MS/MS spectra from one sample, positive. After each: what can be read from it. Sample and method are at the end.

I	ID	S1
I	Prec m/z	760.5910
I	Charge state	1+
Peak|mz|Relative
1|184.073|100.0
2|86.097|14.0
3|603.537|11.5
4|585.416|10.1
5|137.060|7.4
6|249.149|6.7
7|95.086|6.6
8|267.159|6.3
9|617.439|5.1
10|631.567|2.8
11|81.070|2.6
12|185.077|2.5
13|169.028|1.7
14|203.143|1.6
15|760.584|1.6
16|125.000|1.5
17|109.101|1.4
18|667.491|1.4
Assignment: Small ions: 95.086 C7H11+, 86.097 C5H12N+. No confident formula. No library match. Eluted at 6.0 min.

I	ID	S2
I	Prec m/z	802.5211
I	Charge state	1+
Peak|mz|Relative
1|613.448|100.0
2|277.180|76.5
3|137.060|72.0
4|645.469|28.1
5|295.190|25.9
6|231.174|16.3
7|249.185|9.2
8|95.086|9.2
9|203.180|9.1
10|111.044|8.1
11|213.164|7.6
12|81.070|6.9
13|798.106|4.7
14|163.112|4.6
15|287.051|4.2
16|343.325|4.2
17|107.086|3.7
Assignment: Small ions: 111.044 C6H7O2+, 95.086 C7H11+, 81.070 C6H9+. No confident formula. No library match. Eluted at 6.5 min.

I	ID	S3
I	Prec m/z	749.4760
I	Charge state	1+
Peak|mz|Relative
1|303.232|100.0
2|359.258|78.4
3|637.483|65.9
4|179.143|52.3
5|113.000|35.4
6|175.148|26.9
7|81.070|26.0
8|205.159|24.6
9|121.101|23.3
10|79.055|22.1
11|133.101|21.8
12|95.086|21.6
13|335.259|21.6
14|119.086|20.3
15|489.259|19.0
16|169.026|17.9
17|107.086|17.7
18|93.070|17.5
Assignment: Small ions: 119.086 C9H11+, 107.086 C8H11+, 95.086 C7H11+, 93.070 C7H9+, 81.070 C6H9+, 79.055 C6H7+. Candidate ion formulas, none certain: C42H70O9P+ (score 0.49, explains 96%). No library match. Eluted at 6.7 min.

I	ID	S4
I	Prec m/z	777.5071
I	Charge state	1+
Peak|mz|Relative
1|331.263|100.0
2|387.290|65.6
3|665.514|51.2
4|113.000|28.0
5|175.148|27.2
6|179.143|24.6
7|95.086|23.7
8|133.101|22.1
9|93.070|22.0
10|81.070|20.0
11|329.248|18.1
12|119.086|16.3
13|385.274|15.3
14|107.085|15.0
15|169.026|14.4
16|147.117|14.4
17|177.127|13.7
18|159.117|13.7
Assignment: Small ions: 159.117 C12H15+, 147.117 C11H15+, 119.086 C9H11+, 107.085 C8H11+, 95.086 C7H11+, 93.070 C7H9+, 81.070 C6H9+. No confident formula. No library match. Eluted at 7.3 min.

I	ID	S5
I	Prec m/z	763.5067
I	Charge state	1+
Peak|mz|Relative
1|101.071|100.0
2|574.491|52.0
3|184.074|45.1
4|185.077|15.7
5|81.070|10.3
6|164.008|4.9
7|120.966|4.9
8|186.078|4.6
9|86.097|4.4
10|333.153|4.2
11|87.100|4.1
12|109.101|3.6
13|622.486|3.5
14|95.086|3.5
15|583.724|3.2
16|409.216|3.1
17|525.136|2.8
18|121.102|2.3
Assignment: Small ions: 101.071 C4H9N2O+, 81.070 C6H9+. No confident formula. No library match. Eluted at 7.7 min.

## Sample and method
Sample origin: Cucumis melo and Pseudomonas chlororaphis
Mass spectrometer: Q Exactive
Preparation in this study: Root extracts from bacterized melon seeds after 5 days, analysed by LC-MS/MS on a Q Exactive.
Setting: root position: inicio
Time: 5 days
Strain: 3610
Material: seed root
Data set: Bacterized roots 3
MassIVE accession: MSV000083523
